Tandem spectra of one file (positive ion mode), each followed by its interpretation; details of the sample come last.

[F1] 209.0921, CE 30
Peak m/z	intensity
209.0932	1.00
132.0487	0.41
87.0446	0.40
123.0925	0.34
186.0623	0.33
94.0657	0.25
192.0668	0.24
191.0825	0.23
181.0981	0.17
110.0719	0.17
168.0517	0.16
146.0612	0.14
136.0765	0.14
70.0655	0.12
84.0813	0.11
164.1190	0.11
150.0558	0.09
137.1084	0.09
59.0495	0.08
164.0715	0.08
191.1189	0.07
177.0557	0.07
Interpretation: Precursor loses NH3 to 192.0668, H2O to 191.0825, CO to 181.0981, C3H2O3 to 123.0925. Fragments: 123.0925 C7H11N2+, 87.0446 C4H7O2+. Composition C10H13N2O3+; not identified further.

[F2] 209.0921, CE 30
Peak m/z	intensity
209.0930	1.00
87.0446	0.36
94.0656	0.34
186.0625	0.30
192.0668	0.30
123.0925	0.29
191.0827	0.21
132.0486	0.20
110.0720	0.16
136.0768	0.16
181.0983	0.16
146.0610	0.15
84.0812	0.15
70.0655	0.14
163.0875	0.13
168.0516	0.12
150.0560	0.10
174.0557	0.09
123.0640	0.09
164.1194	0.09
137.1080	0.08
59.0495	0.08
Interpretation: Precursor loses NH3 to 192.0668, H2O to 191.0827, CO to 181.0983, C3H2O3 to 123.0925. Main product ions: 94.0656 C6H8N+, 87.0446 C4H7O2+. Likely formula C10H12N2O3 ([M+H]+, ion C10H13N2O3+).

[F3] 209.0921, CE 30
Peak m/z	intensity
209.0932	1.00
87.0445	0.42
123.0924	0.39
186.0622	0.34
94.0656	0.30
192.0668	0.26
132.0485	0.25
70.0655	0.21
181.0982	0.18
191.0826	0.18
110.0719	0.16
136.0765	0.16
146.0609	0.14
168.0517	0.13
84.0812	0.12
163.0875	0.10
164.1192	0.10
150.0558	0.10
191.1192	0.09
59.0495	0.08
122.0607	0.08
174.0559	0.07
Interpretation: Precursor loses NH3 to 192.0668, H2O to 191.0826, CO to 181.0982, C3H2O3 to 123.0924. Peaks explained: 123.0924 C7H11N2+, 87.0445 C4H7O2+. Likely formula C10H12N2O3 ([M+H]+, ion C10H13N2O3+).

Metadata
Instrument: Thermo Orbitrap Exploris 480
Study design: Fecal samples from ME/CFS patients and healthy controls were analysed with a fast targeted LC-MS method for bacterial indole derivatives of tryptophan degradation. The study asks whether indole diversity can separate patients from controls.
Sample: extract: 50% methanol, C18 solid phase extraction; material: feces; clinical group: ME/CFS patient; condition: MECFS; sample source: Fecal sample
Data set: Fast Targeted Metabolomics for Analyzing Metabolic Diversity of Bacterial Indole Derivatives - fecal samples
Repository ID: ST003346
